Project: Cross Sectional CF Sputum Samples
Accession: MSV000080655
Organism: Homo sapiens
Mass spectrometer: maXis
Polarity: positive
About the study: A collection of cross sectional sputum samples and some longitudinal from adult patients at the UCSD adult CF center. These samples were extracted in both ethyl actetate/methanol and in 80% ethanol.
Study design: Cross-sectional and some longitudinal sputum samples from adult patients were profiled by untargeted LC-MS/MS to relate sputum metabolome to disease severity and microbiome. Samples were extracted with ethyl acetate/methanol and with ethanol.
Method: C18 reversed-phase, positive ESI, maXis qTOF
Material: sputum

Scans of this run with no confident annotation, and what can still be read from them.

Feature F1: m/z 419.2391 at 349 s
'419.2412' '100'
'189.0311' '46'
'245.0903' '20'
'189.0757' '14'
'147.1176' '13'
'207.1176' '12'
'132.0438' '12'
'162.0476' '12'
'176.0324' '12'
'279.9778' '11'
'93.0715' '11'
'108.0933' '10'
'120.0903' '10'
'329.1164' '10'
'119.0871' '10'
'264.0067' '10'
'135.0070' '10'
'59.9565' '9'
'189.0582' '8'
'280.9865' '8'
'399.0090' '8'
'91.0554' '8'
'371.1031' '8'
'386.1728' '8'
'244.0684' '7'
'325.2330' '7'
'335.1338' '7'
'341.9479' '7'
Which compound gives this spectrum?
Ion formula probably C22H36NaO6+. This ion alone may not settle the call.

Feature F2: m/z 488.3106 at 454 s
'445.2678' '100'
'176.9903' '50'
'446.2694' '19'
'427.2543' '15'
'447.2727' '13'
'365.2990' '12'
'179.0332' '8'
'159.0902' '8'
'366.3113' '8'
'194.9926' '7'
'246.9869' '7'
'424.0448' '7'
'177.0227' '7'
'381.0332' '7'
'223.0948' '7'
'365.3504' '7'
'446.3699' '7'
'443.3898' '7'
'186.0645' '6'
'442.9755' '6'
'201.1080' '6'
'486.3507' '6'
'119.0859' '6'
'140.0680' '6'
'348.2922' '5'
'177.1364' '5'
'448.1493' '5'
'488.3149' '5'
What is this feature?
Tentatively the lipid LPE O-18:1 (C23H48NO6P, [M+Na]+).
Peak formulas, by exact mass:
- 119.0859 = C9H11+
- 140.0680 = C5H11NNaO2+
- 366.3113 = C19H45NO3P+
- 445.2678 = C21H43NaO6P+ (loss of C2H5N)
- 488.3149 = precursor

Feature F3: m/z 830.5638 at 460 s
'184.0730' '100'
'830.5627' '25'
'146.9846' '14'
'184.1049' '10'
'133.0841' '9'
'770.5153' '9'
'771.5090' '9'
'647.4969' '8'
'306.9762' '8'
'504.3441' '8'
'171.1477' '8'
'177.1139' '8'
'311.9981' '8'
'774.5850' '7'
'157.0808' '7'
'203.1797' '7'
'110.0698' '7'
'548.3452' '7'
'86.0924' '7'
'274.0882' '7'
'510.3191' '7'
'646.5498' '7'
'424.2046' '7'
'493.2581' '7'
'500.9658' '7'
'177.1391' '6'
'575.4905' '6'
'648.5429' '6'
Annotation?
Tentatively the lipid PC 40:8 (C48H80NO8P, [M+H]+).
Peak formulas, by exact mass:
- 146.9846 = C4H4O4P+
- 203.1797 = C15H23+
- 770.5153 = C45H73NO7P+ (loss of C3H8O)
- 830.5627 = precursor

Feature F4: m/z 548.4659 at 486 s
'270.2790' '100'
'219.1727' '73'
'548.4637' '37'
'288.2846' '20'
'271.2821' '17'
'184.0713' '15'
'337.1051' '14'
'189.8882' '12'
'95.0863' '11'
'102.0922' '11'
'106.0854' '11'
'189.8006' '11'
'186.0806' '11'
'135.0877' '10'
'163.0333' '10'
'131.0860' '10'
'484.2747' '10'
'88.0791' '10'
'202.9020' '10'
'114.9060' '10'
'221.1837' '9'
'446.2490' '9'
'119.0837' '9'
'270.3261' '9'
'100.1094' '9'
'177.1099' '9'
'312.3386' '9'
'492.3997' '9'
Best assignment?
Small ions: 131.0860 C10H11+, 106.0854 C4H12NO2+, 102.0922 C5H12NO+, 95.0863 C7H11+. No confident formula. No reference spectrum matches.

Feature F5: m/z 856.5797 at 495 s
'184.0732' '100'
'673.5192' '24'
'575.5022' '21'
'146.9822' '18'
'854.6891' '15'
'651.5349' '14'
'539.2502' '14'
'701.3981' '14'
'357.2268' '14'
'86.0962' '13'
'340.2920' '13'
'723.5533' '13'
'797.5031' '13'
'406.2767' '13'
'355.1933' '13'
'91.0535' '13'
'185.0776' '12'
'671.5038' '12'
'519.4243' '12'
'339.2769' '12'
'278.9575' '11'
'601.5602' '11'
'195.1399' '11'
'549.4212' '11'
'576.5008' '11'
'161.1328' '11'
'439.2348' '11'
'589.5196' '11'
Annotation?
Ion formula probably C48H84NNaO8P+. This ion alone may not settle the call.
Peak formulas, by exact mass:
- 86.0962 = C5H12N+
- 91.0535 = C7H7+
- 146.9822 = C2H5NaO4P+
- 161.1328 = C12H17+
- 355.1933 = C25H25NO+•
- 576.5008 = C36H66NO4+
- 701.3981 = C37H61NNaO8P+•

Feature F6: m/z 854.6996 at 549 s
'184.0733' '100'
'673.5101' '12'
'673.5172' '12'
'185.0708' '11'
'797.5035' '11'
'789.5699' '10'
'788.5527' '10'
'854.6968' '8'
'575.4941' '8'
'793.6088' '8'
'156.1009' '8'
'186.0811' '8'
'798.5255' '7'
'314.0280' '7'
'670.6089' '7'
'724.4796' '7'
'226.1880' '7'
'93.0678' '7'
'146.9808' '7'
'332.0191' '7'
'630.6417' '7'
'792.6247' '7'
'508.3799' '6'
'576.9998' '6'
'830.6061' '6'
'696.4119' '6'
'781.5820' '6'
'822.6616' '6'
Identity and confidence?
Probably PC O-42:3, C50H96NO7P, as [M+H]+.
Peak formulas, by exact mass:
- 156.1009 = C8H14NO2+
- 673.5172 = C38H74O7P+
- 792.6247 = C47H87NO6P+ (loss of C3H10O)
- 854.6968 = precursor

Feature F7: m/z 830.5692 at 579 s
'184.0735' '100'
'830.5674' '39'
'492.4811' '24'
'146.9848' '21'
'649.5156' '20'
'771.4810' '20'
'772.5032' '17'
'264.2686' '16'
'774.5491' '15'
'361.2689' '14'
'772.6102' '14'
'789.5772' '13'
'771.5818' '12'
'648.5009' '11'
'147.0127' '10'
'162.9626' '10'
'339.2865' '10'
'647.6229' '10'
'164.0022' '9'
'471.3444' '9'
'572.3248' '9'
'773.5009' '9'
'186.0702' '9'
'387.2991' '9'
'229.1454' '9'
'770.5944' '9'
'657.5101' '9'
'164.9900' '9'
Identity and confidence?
Ion formula probably C48H81NO8P+. Likely class: Glycerophospholipids.
Peak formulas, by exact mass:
- 146.9848 = C4H4O4P+
- 264.2686 = C18H34N+
- 648.5009 = C42H66NO4+
- 772.5032 = C45H73O8P+•
- 830.5674 = precursor

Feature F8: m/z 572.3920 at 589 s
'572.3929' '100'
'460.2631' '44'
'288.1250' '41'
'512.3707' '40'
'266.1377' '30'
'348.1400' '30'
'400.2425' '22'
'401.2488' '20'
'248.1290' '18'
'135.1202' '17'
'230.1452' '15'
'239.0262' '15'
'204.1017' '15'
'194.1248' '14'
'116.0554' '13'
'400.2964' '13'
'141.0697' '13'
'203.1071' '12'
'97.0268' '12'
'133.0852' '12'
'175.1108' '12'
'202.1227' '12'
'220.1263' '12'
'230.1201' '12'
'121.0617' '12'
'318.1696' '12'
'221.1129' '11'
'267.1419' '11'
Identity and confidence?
Neutral losses: C2H4O2 to 512.3707. Small ions: 141.0697 C11H9+. No confident formula. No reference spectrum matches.

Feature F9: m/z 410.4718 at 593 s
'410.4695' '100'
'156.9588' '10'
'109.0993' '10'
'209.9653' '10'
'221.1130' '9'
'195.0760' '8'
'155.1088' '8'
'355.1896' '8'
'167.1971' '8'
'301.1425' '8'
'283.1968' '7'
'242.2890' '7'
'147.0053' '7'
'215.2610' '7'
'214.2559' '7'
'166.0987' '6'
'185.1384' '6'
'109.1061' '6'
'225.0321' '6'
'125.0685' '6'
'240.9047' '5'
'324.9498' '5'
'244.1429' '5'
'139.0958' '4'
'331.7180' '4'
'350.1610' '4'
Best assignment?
Ion formula probably C28H60N+.

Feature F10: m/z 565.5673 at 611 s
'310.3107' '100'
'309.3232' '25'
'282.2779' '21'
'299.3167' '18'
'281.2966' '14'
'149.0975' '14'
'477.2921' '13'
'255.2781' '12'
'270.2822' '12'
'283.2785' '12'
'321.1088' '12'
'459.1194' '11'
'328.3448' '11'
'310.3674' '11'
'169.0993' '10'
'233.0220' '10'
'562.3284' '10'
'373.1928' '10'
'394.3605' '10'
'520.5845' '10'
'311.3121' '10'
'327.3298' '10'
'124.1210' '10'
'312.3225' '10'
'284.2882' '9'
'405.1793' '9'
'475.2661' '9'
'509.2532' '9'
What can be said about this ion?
Ion formula probably C36H73N2O2+.
Peak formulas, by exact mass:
- 255.2781 = C16H35N2+
- 281.2966 = C18H37N2+
- 282.2779 = C18H36NO+
- 310.3107 = C20H40NO+
Structure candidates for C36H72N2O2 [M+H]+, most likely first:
- 20% N-[2-(hexadecanoylamino)ethyl]octadecanamide, CCCCCCCCCCCCCCCCCC(=O)NCCNC(=O)CCCCCCCCCCCCCCC
- 8% N-[4-(hexadecanoylamino)butyl]hexadecanamide, CCCCCCCCCCCCCCCC(=O)NCCCCNC(=O)CCCCCCCCCCCCCCC
- 72% not listed

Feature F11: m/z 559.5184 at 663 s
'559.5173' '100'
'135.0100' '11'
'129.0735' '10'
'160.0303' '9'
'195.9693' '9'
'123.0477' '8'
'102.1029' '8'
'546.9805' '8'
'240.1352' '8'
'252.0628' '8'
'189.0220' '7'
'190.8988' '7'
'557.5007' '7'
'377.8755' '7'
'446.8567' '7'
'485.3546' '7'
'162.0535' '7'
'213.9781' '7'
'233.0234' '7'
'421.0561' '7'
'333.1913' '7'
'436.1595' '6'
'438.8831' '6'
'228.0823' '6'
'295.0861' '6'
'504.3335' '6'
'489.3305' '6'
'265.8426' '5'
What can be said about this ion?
Ion formula probably C34H68N2NaO2+. This ion alone may not settle the call.

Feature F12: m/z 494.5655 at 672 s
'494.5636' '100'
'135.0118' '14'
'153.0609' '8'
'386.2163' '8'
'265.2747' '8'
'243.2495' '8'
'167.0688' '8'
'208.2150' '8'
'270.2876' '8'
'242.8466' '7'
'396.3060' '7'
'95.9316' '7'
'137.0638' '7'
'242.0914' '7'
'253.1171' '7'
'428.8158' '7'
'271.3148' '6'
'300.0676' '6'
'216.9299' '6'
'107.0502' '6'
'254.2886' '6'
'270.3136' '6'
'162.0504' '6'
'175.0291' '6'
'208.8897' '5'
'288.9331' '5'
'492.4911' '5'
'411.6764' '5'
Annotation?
Ion formula probably C34H72N+.

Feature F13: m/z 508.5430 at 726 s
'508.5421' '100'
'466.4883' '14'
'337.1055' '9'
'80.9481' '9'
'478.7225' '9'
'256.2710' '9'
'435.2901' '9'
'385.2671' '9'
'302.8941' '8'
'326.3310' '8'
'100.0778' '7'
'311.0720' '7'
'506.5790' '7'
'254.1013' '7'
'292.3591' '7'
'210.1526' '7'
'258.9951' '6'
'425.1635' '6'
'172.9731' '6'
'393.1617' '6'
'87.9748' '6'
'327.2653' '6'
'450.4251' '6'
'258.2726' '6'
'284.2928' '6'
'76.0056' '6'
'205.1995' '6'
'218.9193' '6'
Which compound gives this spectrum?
Ion formula probably C34H70NO+. A better scan would help confirm this.

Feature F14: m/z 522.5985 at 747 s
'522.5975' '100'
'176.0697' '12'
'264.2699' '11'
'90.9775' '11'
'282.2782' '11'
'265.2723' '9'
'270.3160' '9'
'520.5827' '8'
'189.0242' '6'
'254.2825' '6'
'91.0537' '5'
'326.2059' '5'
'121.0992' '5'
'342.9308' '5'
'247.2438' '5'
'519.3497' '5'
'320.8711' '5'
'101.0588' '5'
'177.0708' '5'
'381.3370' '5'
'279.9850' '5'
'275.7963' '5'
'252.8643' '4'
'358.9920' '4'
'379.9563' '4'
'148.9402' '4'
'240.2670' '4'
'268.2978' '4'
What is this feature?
Ion formula probably C36H76N+. A better scan would help confirm this.
